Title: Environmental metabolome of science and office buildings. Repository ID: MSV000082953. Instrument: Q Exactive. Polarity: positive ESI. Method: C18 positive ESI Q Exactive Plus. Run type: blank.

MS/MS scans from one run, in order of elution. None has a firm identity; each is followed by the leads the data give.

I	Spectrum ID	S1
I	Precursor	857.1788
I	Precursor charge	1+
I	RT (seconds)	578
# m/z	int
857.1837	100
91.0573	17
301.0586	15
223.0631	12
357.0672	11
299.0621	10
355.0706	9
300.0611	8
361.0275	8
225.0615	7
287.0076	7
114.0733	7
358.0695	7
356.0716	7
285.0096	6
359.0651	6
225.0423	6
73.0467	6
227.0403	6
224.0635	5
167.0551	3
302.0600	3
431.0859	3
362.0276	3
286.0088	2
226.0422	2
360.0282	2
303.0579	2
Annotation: No confident match or formula.

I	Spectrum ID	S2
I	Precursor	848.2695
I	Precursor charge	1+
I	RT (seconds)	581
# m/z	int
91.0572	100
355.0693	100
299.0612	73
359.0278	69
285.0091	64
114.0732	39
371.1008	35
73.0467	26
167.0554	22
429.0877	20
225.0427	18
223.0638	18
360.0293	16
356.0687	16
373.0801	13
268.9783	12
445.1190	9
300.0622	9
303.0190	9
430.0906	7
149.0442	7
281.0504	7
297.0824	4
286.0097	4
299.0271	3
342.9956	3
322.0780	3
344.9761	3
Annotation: Likely siloxane background ion. Confidence 0.95.

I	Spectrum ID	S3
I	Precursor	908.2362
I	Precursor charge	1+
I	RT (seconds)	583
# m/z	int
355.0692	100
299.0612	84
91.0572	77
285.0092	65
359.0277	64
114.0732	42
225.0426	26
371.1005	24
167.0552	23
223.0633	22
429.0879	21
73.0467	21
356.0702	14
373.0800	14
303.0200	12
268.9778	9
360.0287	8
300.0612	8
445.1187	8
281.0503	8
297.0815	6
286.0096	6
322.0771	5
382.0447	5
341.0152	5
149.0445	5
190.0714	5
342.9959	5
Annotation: Likely siloxane background ion. Confidence 0.95.

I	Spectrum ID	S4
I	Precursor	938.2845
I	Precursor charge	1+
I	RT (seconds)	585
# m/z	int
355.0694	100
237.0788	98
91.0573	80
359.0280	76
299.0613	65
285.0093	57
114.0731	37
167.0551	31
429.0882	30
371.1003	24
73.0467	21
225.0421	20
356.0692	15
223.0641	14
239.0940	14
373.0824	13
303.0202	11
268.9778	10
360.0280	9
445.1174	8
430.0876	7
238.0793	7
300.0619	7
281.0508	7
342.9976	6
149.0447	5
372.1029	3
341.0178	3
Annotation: Likely siloxane background ion. Confidence 0.95.

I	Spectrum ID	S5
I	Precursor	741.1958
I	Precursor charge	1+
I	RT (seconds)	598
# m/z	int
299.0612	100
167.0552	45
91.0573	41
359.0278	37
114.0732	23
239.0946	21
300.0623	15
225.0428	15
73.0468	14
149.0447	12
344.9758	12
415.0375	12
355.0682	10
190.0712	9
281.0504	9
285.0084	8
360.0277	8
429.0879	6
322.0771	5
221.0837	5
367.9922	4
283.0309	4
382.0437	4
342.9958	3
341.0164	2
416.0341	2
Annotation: Likely siloxane background ion. Confidence 0.95.

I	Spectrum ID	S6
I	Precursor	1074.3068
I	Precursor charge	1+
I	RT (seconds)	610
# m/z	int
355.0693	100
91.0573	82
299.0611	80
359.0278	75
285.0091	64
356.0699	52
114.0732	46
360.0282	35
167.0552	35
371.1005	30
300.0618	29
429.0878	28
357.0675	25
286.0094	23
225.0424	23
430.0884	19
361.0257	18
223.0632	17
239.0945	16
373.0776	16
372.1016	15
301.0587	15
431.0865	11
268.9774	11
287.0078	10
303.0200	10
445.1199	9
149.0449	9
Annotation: Likely siloxane background ion. Confidence 0.95.

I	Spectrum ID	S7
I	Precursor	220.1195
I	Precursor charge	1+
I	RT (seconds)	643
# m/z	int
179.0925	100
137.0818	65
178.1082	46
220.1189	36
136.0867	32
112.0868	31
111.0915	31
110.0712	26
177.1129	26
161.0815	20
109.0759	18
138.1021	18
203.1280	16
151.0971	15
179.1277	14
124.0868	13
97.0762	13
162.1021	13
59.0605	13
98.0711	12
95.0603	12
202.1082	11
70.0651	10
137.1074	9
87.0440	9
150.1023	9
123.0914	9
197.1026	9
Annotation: Ion formula probably C10H14N5O+. Confidence 0.69.
Peak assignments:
- 59.0605: C2H7N2+
- 70.0651: C4H8N+
- 95.0603: C5H7N2+
- 97.0762: C5H9N2+
- 98.0711: C4H8N3+
- 109.0759: C6H9N2+
- 110.0712: C5H8N3+
- 111.0915: C6H11N2+
- 112.0868: C5H10N3+
- 123.0914: C7H11N2+ (loss of C3H3N3O)
- 124.0868: C6H10N3+ (loss of C4H4N2O)
- 136.0867: C7H10N3+ (loss of C3H4N2O)
- 137.0818: C6H9N4+ (loss of C4H5NO)
- 137.1074: C8H13N2+ (loss of C2HN3O)
- 138.1021: C7H12N3+ (loss of C3H2N2O)
- 150.1023: C8H12N3+ (loss of C2H2N2O)
- 151.0971: C7H11N4+ (loss of C3H3NO)
- 161.0815: C8H9N4+ (loss of C2H5NO)
- 162.1021: C9H12N3+ (loss of CH2N2O)
- 178.1082: C8H12N5+ (loss of C2H2O)
- 179.0925: C8H11N4O+ (loss of C2H3N)
- 202.1082: C10H12N5+ (loss of H2O)
- 220.1189: C10H14N5O+ precursor

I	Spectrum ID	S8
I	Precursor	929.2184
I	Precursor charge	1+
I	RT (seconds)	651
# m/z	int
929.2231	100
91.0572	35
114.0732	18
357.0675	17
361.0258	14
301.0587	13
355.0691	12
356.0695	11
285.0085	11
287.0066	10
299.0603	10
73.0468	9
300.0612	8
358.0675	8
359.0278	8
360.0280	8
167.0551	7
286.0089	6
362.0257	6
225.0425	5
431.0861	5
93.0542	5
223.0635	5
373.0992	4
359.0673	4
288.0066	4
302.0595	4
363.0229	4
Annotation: Low-mass fragments fit 93.0542 C3H9O3+.

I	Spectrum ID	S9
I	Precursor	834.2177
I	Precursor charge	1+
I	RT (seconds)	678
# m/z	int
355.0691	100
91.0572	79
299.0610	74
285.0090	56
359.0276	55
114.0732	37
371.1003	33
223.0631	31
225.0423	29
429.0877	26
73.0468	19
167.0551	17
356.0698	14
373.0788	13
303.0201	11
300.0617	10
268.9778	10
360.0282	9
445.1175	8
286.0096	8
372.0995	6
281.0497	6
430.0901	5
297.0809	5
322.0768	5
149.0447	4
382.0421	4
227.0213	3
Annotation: Likely siloxane background ion. Confidence 0.95.

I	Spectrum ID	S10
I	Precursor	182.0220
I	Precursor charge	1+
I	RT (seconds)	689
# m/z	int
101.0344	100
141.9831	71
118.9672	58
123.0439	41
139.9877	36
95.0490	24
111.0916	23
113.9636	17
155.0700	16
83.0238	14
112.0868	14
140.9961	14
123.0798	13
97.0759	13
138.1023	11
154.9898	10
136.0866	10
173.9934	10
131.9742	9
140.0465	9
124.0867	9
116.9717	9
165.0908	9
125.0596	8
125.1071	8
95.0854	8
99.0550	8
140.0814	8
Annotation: Low-mass fragments fit 101.0344 C3H5N2O2+.

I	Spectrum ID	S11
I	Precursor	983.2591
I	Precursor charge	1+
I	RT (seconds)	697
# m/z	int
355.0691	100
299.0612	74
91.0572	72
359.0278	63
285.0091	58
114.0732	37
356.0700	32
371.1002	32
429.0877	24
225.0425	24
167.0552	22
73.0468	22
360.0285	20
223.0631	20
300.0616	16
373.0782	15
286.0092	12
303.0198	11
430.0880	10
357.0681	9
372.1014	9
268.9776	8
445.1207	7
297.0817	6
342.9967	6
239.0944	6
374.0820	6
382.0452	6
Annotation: Likely siloxane background ion. Confidence 0.95.

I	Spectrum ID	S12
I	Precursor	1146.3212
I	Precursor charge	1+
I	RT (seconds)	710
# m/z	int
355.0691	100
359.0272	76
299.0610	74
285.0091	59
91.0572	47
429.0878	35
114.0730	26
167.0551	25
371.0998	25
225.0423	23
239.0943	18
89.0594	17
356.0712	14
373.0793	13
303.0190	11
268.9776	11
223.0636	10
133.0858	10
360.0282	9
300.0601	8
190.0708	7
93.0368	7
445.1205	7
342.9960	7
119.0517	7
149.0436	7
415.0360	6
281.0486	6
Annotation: Likely siloxane background ion. Confidence 0.95.

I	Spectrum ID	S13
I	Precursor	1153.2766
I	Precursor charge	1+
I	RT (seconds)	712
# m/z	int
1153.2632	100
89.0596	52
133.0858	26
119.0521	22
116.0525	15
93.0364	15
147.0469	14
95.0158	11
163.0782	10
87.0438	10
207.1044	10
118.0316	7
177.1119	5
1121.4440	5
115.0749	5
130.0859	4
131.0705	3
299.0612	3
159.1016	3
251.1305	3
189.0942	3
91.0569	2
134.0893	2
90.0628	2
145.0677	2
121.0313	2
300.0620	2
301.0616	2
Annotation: Low-mass fragments fit 159.1016 C8H15O3+, 133.0858 C6H13O3+, 131.0705 C6H11O3+, 130.0859 C6H12NO2+, 115.0749 C6H11O2+, 89.0596 C4H9O2+, 87.0438 C4H7O2+. Often a marker: 133.0858 (polyethylene glycol unit), 89.0596 (polyethylene glycol unit); isomers are possible.

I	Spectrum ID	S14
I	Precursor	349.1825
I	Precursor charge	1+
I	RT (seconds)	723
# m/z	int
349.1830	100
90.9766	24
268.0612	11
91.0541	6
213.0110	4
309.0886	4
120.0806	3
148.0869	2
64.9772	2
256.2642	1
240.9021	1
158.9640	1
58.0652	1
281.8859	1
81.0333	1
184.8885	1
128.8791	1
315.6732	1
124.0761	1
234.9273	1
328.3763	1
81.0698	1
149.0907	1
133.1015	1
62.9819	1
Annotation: Low-mass fragments fit 148.0869 C8H10N3+, 120.0806 C8H10N+, 91.0541 C7H7+. Often a marker: 91.0541 (benzyl or tropylium); isomers are possible.
